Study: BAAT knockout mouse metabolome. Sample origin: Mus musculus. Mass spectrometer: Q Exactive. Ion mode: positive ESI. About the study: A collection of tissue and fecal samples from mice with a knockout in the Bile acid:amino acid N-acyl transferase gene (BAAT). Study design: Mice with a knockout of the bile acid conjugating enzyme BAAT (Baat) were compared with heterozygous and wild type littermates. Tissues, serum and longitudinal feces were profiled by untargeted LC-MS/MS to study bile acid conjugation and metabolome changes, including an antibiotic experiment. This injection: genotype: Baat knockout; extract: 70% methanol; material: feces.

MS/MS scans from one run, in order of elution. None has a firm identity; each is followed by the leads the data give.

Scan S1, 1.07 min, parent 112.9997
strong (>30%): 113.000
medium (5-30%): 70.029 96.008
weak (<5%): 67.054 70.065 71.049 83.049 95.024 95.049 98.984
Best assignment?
Unknown.

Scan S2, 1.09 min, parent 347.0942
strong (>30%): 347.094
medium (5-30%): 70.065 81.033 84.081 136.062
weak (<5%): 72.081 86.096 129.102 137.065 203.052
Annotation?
Low-mass fragments fit 136.062 C5H6N5+, 129.102 C6H13N2O+, 86.096 C5H12N+, 84.081 C5H10N+, 81.033 C5H5O+, 72.081 C4H10N+, 70.065 C4H8N+. Commonly read as 136.062 (protonated adenine), 86.096 (leucine or isoleucine immonium), 84.081 (lysine or pipecolate immonium), though other structures fit. Formula candidates: C10H15N6O8+ (score 0.31, explains 89%).

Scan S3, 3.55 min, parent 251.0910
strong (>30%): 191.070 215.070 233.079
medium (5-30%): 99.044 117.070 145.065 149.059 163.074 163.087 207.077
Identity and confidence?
Ion formula C13H15O5+; adduct and structure open.

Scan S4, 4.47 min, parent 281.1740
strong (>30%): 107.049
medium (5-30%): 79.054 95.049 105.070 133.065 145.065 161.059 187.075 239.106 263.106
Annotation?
C16H25O4+; most likely C16H24O4 as [M+H]+. No structure assigned.
Annotated peaks: 145.065 = C10H9O+ (C6H16O3 lost) | 133.065 = C9H9O+ (C7H16O3 lost) | 107.049 = C7H7O+ (C9H18O3 lost) | 105.070 = C8H9+ (C8H16O4 lost) | 95.049 = C6H7O+ (C10H18O3 lost) | 79.054 = C6H7+

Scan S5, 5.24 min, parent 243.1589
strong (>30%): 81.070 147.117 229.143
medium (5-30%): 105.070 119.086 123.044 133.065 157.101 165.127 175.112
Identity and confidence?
Tentatively the lipid FA 12:2;O2 methyl ester (C13H22O4, [M+H]+).
Annotated peaks: 229.143 = C12H21O4+ (CH2 lost) | 175.112 = C12H15O+ (CH8O3 lost) | 165.127 = C11H17O+ (C2H6O3 lost) | 157.101 = C12H13+ (CH10O4 lost) | 147.117 = C11H15+ (C2H8O4 lost) | 133.065 = C9H9O+ (C4H14O3 lost) | 123.044 = C7H7O2+ (C6H16O2 lost) | 119.086 = C9H11+ (C4H12O4 lost) | 105.070 = C8H9+ (C5H14O4 lost) | 81.070 = C6H9+ (C7H14O4 lost)

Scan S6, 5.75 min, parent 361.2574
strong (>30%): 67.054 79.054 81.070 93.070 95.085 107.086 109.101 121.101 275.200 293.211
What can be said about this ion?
Low-mass fragments fit 121.101 C9H13+, 109.101 C8H13+, 107.086 C8H11+, 95.085 C7H11+, 93.070 C7H9+, 81.070 C6H9+, 79.054 C6H7+, 67.054 C5H7+.

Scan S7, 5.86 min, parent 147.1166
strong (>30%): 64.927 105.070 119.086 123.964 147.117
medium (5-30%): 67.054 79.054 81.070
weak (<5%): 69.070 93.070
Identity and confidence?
Ion formula C11H15+; adduct and structure open. May be an in-source fragment.
Annotated peaks: 147.117 = C11H15+ precursor | 119.086 = C9H11+ (C2H4 lost) | 105.070 = C8H9+ (C3H6 lost) | 93.070 = C7H9+ (C4H6 lost) | 81.070 = C6H9+ (C5H6 lost) | 79.054 = C6H7+ (C5H8 lost) | 69.070 = C5H9+ (C6H6 lost) | 67.054 = C5H7+ (C6H8 lost)

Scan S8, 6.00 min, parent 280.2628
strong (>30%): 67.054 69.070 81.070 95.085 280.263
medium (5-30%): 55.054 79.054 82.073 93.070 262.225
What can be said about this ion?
Tentatively the lipid SPB 18:2;O2 (C18H35NO2, [M+H-H2O]+).
Annotated peaks: 280.263 = C18H34NO+ precursor | 95.085 = C7H11+ (C11H23NO lost) | 93.070 = C7H9+ (C11H25NO lost) | 81.070 = C6H9+ (C12H25NO lost) | 79.054 = C6H7+ | 69.070 = C5H9+ | 67.054 = C5H7+ | 55.054 = C4H7+
